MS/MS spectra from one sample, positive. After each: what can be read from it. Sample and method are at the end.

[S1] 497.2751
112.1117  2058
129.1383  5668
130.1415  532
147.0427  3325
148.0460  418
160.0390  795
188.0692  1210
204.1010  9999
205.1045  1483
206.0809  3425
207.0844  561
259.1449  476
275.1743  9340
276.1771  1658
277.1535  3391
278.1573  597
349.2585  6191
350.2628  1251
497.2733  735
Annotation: Fragments with one fitting formula: 129.1383 C7H17N2+, 112.1117 C7H14N+. Formula: undetermined. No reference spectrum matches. tR 3.6 min.

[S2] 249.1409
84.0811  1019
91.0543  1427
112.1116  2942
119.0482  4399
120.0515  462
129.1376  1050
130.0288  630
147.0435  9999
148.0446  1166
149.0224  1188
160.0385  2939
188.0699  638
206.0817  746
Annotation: Fragments with one fitting formula: 112.1116 C7H14N+, 91.0543 C7H7+, 84.0811 C5H10N+. Formula: undetermined. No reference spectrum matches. tR 3.6 min.

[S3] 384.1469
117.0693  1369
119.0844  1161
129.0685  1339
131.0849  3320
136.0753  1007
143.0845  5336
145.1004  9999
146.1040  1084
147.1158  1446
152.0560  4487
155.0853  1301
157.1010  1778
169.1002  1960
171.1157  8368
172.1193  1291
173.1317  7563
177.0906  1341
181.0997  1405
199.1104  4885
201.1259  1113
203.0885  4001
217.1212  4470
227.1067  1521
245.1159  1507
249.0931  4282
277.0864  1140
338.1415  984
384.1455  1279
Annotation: Likely formula C18H25NO6S ([M+H]+, ion C18H26NO6S+). Confidence 0.82. tR 3.6 min.
Fragment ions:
384.1455 = precursor
338.1415 = C17H24NO4S+ (CH2O2 lost)
277.0864 = C15H17O3S+
249.0931 = C14H17O2S+
245.1159 = C15H17O3+
217.1212 = C14H17O2+
201.1259 = C14H17O+
199.1104 = C14H15O+
181.0997 = C14H13+
177.0906 = C11H13O2+
173.1317 = C13H17+
171.1157 = C13H15+
169.1002 = C13H13+
157.1010 = C12H13+
155.0853 = C12H11+
147.1158 = C11H15+
145.1004 = C11H13+
143.0845 = C11H11+
136.0753 = C8H10NO+
131.0849 = C10H11+
129.0685 = C10H9+
119.0844 = C9H11+
117.0693 = C9H9+

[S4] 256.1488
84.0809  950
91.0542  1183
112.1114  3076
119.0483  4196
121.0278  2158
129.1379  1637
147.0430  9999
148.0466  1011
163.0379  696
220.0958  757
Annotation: Fragments with one fitting formula: 129.1379 C7H17N2+, 112.1114 C7H14N+, 91.0542 C7H7+, 84.0809 C5H10N+. Formula: undetermined. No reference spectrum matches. tR 3.6 min.

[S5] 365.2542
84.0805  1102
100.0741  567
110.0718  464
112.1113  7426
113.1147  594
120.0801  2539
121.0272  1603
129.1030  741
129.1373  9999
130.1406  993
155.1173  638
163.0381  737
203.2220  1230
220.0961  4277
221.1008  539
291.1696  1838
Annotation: Likely formula C19H32N4O3 ([M+H]+, ion C19H33N4O3+). Confidence 0.76. tR 3.6 min.
Fragment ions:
291.1696 = C16H23N2O3+ (C3H10N2 lost)
220.0961 = C12H14NO3+
203.2220 = C10H27N4+
163.0381 = C9H7O3+
155.1173 = C8H15N2O+
129.1373 = C7H17N2+
121.0272 = C7H5O2+
120.0801 = C8H10N+
112.1113 = C7H14N+
100.0741 = C5H10NO+
84.0805 = C5H10N+

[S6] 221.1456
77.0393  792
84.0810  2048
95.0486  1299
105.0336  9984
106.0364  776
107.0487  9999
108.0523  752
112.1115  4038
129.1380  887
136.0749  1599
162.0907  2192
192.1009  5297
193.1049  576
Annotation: Formula: undetermined. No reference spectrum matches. tR 3.6 min.

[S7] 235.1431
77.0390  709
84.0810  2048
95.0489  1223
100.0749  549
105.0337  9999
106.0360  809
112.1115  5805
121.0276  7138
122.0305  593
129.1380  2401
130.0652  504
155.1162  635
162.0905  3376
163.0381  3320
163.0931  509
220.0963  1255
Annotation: Ranked ion formulas (unconfirmed): C13H19N2O2+ (70% of fragment height). Top candidate: [M+H]+ of C13H18N2O2. Under C13H19N2O2+: peaks explained: 162.0905 C10H12NO+, 155.1162 C8H15N2O+, 130.0652 C9H8N+, 121.0276 C7H5O2+, 112.1115 C7H14N+, 105.0337 C7H5O+, 100.0749 C5H10NO+, 95.0489 C6H7O+, 84.0810 C5H10N+, 77.0390 C6H5+. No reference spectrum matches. tR 3.7 min.

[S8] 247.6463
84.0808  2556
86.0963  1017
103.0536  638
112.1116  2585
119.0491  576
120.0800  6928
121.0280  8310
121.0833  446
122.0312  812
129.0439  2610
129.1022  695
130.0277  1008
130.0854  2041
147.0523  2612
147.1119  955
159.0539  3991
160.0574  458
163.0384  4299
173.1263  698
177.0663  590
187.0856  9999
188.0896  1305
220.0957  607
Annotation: Formula: undetermined. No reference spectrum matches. tR 3.7 min.

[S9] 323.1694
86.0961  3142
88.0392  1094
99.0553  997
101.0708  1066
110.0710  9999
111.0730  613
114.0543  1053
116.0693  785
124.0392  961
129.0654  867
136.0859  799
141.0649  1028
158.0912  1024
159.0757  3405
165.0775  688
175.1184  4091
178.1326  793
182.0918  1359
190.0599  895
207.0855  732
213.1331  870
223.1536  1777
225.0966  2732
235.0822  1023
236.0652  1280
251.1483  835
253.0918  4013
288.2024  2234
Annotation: Tentative composition C15H23N4O4+. Confidence 0.52. tR 3.7 min.
Fragment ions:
253.0918 = C10H13N4O4+ (C5H10 lost)
251.1483 = C12H19N4O2+ (C3H4O2 lost)
236.0652 = C10H10N3O4+ (C5H13N lost)
225.0966 = C9H13N4O3+ (C6H10O lost)
223.1536 = C11H19N4O+
213.1331 = C9H17N4O2+
207.0855 = C9H11N4O2+
190.0599 = C9H8N3O2+
182.0918 = C8H12N3O2+
178.1326 = C10H16N3+
175.1184 = C6H15N4O2+
159.0757 = C6H11N2O3+
158.0912 = C6H12N3O2+
141.0649 = C6H9N2O2+
136.0859 = C7H10N3+
129.0654 = C5H9N2O2+
124.0392 = C6H6NO2+
116.0693 = C5H10NO2+
114.0543 = C5H8NO2+
110.0710 = C5H8N3+
101.0708 = C4H9N2O+
99.0553 = C4H7N2O+
88.0392 = C3H6NO2+
86.0961 = C5H12N+

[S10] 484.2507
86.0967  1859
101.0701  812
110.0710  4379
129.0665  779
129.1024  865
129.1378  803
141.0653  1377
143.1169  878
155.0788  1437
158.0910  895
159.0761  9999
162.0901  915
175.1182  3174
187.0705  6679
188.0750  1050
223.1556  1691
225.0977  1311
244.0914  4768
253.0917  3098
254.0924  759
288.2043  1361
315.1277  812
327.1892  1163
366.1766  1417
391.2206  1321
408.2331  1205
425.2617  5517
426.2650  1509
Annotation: Fragments with one fitting formula: 129.1378 C7H17N2+, 129.1024 C6H13N2O+, 101.0701 C4H9N2O+, 86.0967 C5H12N+. Formula: undetermined. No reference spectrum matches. tR 3.7 min.

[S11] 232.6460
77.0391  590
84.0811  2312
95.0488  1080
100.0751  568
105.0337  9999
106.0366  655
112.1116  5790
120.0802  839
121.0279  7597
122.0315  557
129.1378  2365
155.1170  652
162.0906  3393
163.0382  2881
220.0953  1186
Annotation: Formula: undetermined. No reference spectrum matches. tR 3.7 min.

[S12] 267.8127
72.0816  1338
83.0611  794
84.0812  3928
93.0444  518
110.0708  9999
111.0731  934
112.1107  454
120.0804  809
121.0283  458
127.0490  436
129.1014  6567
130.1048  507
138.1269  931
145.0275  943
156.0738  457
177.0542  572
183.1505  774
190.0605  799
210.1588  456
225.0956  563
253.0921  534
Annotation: Formula: undetermined. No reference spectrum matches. tR 3.8 min.

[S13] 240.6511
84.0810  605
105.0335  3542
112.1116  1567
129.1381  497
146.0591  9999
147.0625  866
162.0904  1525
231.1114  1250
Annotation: Formula: undetermined. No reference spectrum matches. tR 3.8 min.

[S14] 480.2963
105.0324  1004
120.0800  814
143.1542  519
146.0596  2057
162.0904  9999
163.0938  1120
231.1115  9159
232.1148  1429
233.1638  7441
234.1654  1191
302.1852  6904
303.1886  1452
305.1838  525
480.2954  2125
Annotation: Tentative composition C27H38N5O3+. Confidence 0.70. tR 3.8 min.
Possible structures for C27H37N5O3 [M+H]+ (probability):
O=C(Cc1c[nH]c2ccc(O)cc12)NCCCNCCCCNCCCNC(=O)c1ccccc1 (in silico): 0.13
something else: 0.87
Fragment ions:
480.2954 = precursor
305.1838 = C17H25N2O3+
233.1638 = C14H21N2O+
231.1115 = C13H15N2O2+
162.0904 = C10H12NO+
146.0596 = C9H8NO+
143.1542 = C8H19N2+
120.0800 = C8H10N+
105.0324 = C7H5O+

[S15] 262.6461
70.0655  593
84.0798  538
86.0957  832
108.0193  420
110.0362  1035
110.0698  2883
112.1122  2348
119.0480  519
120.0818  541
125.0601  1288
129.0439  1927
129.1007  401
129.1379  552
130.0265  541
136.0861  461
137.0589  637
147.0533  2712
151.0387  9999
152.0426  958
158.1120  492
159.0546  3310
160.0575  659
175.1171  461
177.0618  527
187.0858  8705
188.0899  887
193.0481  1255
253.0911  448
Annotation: Formula: undetermined. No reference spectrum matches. tR 3.8 min.

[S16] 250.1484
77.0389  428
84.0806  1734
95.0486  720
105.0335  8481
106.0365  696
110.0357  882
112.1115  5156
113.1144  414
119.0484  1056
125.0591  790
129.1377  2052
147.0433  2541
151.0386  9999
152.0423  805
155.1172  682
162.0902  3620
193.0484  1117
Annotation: Fragments with one fitting formula: 112.1115 C7H14N+, 84.0806 C5H10N+. Formula: undetermined. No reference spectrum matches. tR 3.8 min.

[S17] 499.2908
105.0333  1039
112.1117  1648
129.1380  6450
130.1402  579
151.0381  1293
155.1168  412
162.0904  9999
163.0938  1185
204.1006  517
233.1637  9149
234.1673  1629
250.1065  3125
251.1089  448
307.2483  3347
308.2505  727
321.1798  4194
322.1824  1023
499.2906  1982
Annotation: Fragments with one fitting formula: 129.1380 C7H17N2+, 112.1117 C7H14N+. Ranked ion formulas (unconfirmed): C24H43N4O5S+ (97% of fragment height). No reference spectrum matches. tR 3.8 min.

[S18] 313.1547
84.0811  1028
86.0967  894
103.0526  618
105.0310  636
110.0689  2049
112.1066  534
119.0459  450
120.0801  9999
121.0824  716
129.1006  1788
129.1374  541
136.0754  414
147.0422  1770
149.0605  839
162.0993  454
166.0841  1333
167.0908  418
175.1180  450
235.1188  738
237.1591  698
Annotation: Likely Phe-Phe, NC(Cc1ccccc1)C(=O)NC(Cc1ccccc1)C(=O)O or a close isomer (C18H20N2O3, [M+H]+). Confidence 0.89. tR 3.9 min.
Possible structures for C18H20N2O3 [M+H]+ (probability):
Phe-Phe, NC(Cc1ccccc1)C(=O)NC(Cc1ccccc1)C(=O)O: 0.89
something else: 0.11
Fragment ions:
166.0841 = C9H12NO2+
147.0422 = C9H7O2+
136.0754 = C8H10NO+
129.1006 = C6H13N2O+
120.0801 = C8H10N+
105.0310 = C7H5O+
103.0526 = C8H7+
86.0967 = C5H12N+
84.0811 = C5H10N+

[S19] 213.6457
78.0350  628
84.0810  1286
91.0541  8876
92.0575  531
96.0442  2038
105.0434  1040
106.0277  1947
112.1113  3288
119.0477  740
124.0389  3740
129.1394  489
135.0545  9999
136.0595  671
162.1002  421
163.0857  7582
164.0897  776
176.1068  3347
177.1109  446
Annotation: Formula: undetermined. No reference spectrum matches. tR 3.9 min.

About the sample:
Source given for the study: food metagenome
Instrument: maXis
Sample: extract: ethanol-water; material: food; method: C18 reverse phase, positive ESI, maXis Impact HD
Title: GFOP - Food - Plate1-26;28
Accession: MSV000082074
